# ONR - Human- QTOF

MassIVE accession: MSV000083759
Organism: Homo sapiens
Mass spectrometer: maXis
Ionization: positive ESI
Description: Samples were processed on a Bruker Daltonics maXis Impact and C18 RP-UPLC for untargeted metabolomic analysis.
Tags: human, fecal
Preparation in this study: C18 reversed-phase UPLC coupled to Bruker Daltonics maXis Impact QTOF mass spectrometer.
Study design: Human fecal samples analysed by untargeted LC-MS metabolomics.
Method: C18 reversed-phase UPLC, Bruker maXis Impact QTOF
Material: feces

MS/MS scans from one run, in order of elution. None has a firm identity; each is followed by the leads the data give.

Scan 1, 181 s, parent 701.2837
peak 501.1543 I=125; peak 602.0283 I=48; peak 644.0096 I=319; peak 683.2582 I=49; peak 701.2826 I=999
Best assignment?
Ion formula probably C27H50NaO19+. Another ion of the same compound would help confirm this.

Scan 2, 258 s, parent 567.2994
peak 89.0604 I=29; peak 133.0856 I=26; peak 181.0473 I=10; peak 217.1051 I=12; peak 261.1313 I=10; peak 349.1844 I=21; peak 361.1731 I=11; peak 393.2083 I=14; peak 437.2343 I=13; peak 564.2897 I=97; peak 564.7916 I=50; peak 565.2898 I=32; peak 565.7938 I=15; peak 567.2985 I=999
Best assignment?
Low-mass fragments fit 89.0604 C4H9O2+. No formula scored well. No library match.

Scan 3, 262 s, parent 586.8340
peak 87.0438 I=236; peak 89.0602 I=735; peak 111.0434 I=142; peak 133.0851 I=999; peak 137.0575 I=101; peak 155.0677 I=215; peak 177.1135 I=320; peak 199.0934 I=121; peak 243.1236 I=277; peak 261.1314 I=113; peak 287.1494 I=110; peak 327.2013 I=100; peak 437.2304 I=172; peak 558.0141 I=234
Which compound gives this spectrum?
Low-mass fragments fit 89.0602 C4H9O2+, 87.0438 C4H7O2+. No formula scored well. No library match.

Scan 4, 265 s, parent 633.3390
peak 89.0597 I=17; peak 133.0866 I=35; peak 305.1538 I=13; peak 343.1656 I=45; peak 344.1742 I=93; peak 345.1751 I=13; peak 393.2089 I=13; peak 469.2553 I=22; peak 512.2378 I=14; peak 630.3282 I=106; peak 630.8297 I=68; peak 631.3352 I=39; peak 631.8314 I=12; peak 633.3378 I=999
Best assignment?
Low-mass fragments fit 133.0866 C6H13O3+, 89.0597 C4H9O2+. No formula scored well. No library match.

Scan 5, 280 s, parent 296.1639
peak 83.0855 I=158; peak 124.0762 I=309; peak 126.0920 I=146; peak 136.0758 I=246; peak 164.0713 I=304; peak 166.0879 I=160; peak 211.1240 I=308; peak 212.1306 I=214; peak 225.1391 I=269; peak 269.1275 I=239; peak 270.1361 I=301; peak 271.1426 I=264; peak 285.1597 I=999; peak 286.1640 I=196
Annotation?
Low-mass fragments fit 136.0758 C8H10NO+, 124.0762 C7H10NO+, 83.0855 C6H11+. No formula scored well. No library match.

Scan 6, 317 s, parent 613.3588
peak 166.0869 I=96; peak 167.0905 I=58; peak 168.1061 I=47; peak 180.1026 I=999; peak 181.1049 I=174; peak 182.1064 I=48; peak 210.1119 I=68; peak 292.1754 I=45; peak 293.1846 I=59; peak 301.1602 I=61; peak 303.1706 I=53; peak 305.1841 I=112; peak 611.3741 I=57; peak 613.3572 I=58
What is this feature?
Peaks explained: 180.1026 C10H14NO2+, 166.0869 C9H12NO2+. Ion C33H49N4O7+, likely [M+H]+ of C33H48N4O7; structure open. Class: Tetrapyrroles and derivatives.

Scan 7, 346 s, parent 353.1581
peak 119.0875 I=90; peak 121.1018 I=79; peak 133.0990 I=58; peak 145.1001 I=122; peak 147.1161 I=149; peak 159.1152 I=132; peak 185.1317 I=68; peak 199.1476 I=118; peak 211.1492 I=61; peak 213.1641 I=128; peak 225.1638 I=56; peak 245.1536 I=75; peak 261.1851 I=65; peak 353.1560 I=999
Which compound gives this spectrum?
Low-mass fragments fit 121.1018 C9H13+. No formula scored well. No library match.

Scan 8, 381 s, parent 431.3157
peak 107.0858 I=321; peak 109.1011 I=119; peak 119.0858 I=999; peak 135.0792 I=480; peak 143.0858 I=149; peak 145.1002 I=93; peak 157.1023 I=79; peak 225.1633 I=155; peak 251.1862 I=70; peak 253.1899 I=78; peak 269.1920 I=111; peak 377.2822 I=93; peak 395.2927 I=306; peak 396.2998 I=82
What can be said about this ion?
Ion formula C27H43O4+; adduct and structure open. Class: Steroids and steroid derivatives. This scan alone may not settle the call.
Ranked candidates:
  CC(CCCC(C)C1CCC2C3C(O)CC4CC(O)C(O)CC4(C)C3CC(O)C12C)C(=O)O as [M+H-2H2O]+ 0.12
  CC1=C(CCC(C)CO)OC2CC3C4CCC5CC(O)CCC5(C)C4CC(=O)C3(C)C12 as [M+H]+ 0.05
  something else 0.83

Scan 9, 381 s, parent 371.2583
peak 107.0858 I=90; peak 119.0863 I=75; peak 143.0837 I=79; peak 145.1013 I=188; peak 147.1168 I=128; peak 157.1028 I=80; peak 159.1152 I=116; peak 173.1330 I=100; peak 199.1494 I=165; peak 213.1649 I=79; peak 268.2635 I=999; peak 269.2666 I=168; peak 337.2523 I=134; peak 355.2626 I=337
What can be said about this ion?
Main product ions: 213.1649 C16H21+, 199.1494 C15H19+, 173.1330 C13H17+, 147.1168 C11H15+, 145.1013 C11H13+, 107.0858 C8H11+. Ion formula C24H35O3+; adduct and structure open. Some main peaks are unassigned, so the spectrum may be mixed.

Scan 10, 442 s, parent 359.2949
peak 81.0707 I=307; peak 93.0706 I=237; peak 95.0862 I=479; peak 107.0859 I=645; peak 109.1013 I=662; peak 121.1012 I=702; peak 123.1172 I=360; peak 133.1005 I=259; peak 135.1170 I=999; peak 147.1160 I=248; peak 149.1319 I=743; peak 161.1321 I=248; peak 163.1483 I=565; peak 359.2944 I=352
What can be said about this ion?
Fragment formulas: 149.1319 C11H17+, 135.1170 C10H15+, 121.1012 C9H13+. Tentatively Lithocholic acid, CC(CCC(=O)O)C1CCC2C3CCC4CC(O)CCC4(C)C3CCC12C (C24H40O3, [M+H-H2O]+). Class: Steroids and steroid derivatives.
Ranked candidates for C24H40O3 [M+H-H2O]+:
  Lithocholic acid, CC(CCC(=O)O)C1CCC2C3CCC4CC(O)CCC4(C)C3CCC12C 0.59
  CC(CCC(=O)O)C1CCC2C3CCC4CCCC(O)C4(C)C3CCC12C 0.04
  7alpha-Hydroxy-5beta-cholan-24-oic Acid, CC(CCC(=O)O)C1CCC2C3C(O)CC4CCCCC4(C)C3CCC12C 0.03
  something else 0.34

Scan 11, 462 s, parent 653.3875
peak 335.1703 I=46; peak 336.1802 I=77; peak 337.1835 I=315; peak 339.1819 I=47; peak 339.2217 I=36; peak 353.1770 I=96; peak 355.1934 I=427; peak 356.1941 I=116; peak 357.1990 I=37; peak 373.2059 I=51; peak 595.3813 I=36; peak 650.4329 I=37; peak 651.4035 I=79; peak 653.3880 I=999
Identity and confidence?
No formula scored well. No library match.

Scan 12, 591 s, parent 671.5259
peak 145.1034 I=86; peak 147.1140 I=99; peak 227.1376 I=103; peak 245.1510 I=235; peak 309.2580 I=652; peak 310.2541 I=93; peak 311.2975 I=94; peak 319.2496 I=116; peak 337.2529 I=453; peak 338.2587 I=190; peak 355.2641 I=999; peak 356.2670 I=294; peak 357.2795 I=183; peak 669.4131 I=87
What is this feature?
Tentatively cholic acid-C18:2, CCCCCC=CCC=CCCCCCCCC(=O)OC1CCC2(C)C(C1)CC(O)C1C2CC(O)C2(C)C(C(C)CCC(=O)O)CCC12 or a related isomer (C42H70O6, [M+H]+). This scan alone may not settle the call.
Ranked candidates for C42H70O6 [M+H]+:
  cholic acid-C18:2, CCCCCC=CCC=CCCCCCCCC(=O)OC1CCC2(C)C(C1)CC(O)C1C2CC(O)C2(C)C(C(C)CCC(=O)O)CCC12 0.12
  something else 0.88

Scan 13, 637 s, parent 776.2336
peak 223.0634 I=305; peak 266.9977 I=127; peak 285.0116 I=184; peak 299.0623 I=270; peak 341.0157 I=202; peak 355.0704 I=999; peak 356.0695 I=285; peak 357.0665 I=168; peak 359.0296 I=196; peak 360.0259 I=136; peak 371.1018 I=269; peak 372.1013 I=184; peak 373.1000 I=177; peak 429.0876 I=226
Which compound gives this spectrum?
Reads as siloxane background ion.

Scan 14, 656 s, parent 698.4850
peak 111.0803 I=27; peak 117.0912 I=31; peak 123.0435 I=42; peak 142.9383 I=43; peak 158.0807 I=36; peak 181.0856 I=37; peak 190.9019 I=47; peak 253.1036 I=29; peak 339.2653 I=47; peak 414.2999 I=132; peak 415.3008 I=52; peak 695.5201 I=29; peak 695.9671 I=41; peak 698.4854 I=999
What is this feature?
Low-mass fragments fit 117.0912 C6H13O2+, 111.0803 C7H11O+. No formula scored well. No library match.
